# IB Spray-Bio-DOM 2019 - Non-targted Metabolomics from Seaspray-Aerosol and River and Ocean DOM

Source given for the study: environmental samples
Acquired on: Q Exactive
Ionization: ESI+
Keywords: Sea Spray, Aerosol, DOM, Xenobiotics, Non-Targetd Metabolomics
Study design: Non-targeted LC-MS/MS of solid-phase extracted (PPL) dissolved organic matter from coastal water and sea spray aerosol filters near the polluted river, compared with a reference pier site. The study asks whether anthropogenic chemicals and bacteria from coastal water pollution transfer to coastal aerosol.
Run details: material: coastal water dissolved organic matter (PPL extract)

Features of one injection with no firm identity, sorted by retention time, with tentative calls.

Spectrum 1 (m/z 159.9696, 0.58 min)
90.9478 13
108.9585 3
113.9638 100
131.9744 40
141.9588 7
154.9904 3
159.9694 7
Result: Likely inorganic or metal-containing ion. (p = 0.80)

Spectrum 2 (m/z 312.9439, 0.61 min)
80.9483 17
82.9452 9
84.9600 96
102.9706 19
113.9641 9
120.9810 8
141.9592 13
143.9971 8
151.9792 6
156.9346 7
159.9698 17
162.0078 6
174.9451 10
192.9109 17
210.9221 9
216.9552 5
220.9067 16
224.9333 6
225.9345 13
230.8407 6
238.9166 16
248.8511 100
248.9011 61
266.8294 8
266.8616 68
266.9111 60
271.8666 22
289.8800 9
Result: Likely inorganic or metal-containing ion. (p = 0.80)

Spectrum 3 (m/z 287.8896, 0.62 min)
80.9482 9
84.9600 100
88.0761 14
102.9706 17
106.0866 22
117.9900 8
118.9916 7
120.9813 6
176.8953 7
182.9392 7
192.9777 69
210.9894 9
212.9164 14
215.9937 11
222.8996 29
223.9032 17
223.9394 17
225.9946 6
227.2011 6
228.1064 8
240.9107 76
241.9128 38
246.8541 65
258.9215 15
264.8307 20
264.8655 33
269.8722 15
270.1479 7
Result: Likely inorganic or metal-containing ion. (p = 0.65)
